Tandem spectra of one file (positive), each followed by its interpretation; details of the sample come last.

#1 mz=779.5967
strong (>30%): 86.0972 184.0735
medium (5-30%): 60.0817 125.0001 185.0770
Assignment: Ion formula probably C42H85NO9P+. Likely class: Glycerophospholipids. What was isolated is the M+1 isotope of that ion. (p = 0.73) The spectrum may be mixed. RT 4.3 min. Energy setting: 40.

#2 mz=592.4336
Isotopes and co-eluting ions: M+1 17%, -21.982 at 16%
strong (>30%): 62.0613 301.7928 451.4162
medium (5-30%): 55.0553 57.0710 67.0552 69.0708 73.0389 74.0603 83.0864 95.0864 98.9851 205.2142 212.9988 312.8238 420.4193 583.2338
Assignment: Tentatively the lipid LPE 26:1 (C31H62NO7P, [M+H]+). (p = 0.58). RT 4.3 min. Energy setting: 40.
Assigned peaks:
- 55.0553: C4H7+
- 57.0710: C4H9+
- 62.0613: C2H8NO+
- 67.0552: C5H7+
- 69.0708: C5H9+
- 74.0603: C3H8NO+
- 83.0864: C6H11+
- 95.0864: C7H11+
- 98.9851: H4O4P+
- 451.4162: C29H55O3+

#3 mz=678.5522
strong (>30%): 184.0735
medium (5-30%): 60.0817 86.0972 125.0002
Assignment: Low-mass fragments fit 86.0972 C5H12N+, 60.0817 C3H10N+. The spectrum may be mixed. RT 4.3 min. Energy setting: 40.

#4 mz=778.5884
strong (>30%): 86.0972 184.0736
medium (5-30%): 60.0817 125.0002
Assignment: Low-mass fragments fit 86.0972 C5H12N+, 60.0817 C3H10N+. The spectrum may be mixed. RT 4.3 min. Energy setting: 40.

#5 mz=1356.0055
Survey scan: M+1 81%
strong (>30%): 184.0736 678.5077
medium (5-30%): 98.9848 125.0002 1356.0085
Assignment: Ion formula probably C72H145N2O16P2+. Likely class: Glycerophospholipids. (p = 0.54). RT 4.3 min. Energy setting: 40.
Assigned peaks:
- 98.9848: H4O4P+
- 125.0002: C2H6O4P+
- 184.0736: C5H15NO4P+
- 1356.0085: C72H145N2O16P2+ (precursor)

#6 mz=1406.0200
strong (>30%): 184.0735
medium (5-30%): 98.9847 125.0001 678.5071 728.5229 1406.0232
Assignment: Probably PC 29:0, C37H74NO8P, as [2M+Na]+. Another ion of the same compound would help confirm this. (p = 0.85). RT 4.3 min. Energy setting: 40.

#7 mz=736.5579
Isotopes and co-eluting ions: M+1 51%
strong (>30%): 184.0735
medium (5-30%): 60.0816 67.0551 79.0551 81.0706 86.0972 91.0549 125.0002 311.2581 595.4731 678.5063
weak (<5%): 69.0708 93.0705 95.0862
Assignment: Low-mass fragments fit 91.0549 C7H7+, 86.0972 C5H12N+, 81.0706 C6H9+, 79.0551 C6H7+, 67.0551 C5H7+, 60.0816 C3H10N+. RT 4.3 min. Energy setting: 40.

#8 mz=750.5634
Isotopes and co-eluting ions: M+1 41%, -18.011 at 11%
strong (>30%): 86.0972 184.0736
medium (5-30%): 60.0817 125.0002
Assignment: Composition C40H81NO9P+; not identified further. Likely class: Glycerophospholipids. (p = 1.00). RT 4.3 min. Energy setting: 40.
Assigned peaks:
- 60.0817: C3H10N+
- 86.0972: C5H12N+
- 125.0002: C2H6O4P+
- 184.0736: C5H15NO4P+

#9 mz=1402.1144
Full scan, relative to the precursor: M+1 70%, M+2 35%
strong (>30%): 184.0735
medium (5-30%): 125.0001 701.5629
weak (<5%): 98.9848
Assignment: Probably SM 34:2;O2, C39H77N2O6P, as [2M+H]+. Another ion of the same compound would help confirm this. (p = 0.73). RT 4.3 min. Energy setting: 40.
Assigned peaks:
- 98.9848: H4O4P+
- 125.0001: C2H6O4P+

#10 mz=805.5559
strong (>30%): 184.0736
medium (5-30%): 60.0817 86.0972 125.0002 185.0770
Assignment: [M+H]+ of PC 38:7, C46H78NO8P. What was isolated is the M+1 isotope of that ion. (p = 0.92) The spectrum may be mixed. RT 4.3 min. Energy setting: 40.

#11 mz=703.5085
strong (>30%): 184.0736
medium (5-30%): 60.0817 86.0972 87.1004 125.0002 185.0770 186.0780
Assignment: [M+H]+ of PC 30:2, C38H72NO8P. What was isolated is the M+1 isotope of that ion. (p = 0.92) The spectrum may be mixed. RT 4.3 min. Energy setting: 40.

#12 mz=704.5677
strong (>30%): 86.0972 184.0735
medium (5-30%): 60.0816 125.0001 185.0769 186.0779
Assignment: Low-mass fragments fit 86.0972 C5H12N+, 60.0816 C3H10N+. The spectrum may be mixed. RT 4.4 min. Energy setting: 40.

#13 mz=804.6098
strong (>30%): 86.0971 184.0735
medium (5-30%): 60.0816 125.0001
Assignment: C44H87NO9P+; most likely C44H86NO9P as [M+H]+. No structure assigned. Likely class: Glycerophospholipids. (p = 0.74) The spectrum may be mixed. RT 4.4 min. Energy setting: 40.
Assigned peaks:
- 60.0816: C3H10N+
- 86.0971: C5H12N+
- 125.0001: C2H6O4P+
- 184.0735: C5H15NO4P+

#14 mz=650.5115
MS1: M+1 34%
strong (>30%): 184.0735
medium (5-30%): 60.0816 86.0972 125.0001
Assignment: Probably PC O-27:0, C35H72NO7P, as [M+H]+. (p = 0.88). RT 4.4 min. Energy setting: 40.
Assigned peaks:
- 60.0816: C3H10N+
- 86.0972: C5H12N+
- 125.0001: C2H6O4P+
- 184.0735: C5H15NO4P+

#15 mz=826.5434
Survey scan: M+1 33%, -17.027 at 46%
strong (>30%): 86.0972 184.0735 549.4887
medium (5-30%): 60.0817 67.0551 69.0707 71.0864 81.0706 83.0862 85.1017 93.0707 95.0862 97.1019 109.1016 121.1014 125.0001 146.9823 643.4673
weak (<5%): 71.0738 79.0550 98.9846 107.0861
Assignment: Low-mass fragments fit 121.1014 C9H13+, 109.1016 C8H13+, 97.1019 C7H13+, 95.0862 C7H11+, 93.0707 C7H9+, 86.0972 C5H12N+, 85.1017 C6H13+, 83.0862 C6H11+, 81.0706 C6H9+, 71.0864 C5H11+, 69.0707 C5H9+, 67.0551 C5H7+, 60.0817 C3H10N+. RT 4.4 min. Energy setting: 40.

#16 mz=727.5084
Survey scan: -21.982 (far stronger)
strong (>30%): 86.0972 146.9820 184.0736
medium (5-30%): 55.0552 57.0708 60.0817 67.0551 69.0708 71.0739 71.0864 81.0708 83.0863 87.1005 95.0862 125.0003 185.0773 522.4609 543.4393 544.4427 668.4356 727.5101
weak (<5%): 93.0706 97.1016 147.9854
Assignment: Probably PC 32:4, C40H72NO8P, as [M+H]+. What was isolated is the M+1 isotope of that ion. (p = 0.89). RT 4.4 min. Energy setting: 40.

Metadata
Species: Homo sapiens
Acquired on: Thermo Q Exactive HF hybrid Orbitrap
Strain: A549
Time: 4 days
Treatment: mock infection (DMEM only)
Material: A549 cells
Dataset: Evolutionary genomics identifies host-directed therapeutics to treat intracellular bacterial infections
